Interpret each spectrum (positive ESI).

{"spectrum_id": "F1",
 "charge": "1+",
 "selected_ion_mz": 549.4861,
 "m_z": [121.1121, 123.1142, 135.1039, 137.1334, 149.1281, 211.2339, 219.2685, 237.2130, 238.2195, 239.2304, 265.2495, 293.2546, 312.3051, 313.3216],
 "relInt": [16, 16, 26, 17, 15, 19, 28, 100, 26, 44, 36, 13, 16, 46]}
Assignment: Composition C35H65O4+; not identified further. This scan alone may not settle the call. Some main peaks are unassigned, so the spectrum may be mixed. RT 1634 s.

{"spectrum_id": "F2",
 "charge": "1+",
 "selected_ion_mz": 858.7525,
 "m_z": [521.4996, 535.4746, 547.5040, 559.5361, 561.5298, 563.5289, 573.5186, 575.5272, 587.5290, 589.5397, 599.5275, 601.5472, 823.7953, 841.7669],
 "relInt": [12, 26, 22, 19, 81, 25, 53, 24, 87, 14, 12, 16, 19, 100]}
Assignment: Tentative composition C54H100NO6+. RT 1634 s.

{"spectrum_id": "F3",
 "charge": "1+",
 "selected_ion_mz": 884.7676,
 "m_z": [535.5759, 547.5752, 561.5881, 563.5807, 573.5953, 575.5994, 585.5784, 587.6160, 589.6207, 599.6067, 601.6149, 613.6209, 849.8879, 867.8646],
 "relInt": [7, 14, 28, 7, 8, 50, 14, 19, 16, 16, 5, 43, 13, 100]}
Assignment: Tentative composition C56H102NO6+. RT 1638 s.

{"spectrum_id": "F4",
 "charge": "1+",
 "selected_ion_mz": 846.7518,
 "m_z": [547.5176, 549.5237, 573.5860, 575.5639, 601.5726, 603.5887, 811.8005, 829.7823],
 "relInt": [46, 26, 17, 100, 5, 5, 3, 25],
 "ann": ["", "C36H69O3+", "", "", "", "", "", ""]}
Assignment: Tentative composition C53H100NO6+. RT 1639 s.

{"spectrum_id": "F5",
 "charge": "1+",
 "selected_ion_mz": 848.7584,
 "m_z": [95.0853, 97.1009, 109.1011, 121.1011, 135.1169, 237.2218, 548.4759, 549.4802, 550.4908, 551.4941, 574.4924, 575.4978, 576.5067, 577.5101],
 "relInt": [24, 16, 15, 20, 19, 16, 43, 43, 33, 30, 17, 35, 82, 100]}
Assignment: Tentative composition C53H100NO6+. The selected precursor is its M+2 isotope peak. RT 1640 s.

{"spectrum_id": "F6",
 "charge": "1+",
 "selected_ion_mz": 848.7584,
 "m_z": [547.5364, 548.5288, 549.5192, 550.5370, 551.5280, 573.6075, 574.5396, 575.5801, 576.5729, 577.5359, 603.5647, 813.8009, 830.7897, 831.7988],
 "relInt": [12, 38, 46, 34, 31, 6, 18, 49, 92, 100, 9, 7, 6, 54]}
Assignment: Tentative composition C53H100NO6+. The selected precursor is its M+2 isotope peak. RT 1641 s.

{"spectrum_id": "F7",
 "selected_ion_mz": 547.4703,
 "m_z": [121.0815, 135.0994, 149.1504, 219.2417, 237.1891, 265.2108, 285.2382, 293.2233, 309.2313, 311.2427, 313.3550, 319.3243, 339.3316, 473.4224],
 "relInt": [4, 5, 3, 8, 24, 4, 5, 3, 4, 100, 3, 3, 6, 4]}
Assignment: Composition C35H63O4+; not identified further. This scan alone may not settle the call. Some main peaks are unassigned, so the spectrum may be mixed. RT 1642 s.

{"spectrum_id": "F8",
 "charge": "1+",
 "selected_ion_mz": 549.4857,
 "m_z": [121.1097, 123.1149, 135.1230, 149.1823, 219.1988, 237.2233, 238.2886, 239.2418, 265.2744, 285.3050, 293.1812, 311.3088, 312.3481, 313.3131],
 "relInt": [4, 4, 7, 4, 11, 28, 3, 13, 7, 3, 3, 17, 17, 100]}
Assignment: Composition C35H65O4+; not identified further. This scan alone may not settle the call. RT 1643 s.

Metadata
Source: Homo sapiens
Instrument: LTQ Orbitrap Velos
Method: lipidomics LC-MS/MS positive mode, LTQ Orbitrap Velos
Material: hepatocarcinoma cell line cells
Time: 72 h
Extract: chloroform/methanol lipid phase (MPLEx)
Treatment: mock infection (no virus)
Study: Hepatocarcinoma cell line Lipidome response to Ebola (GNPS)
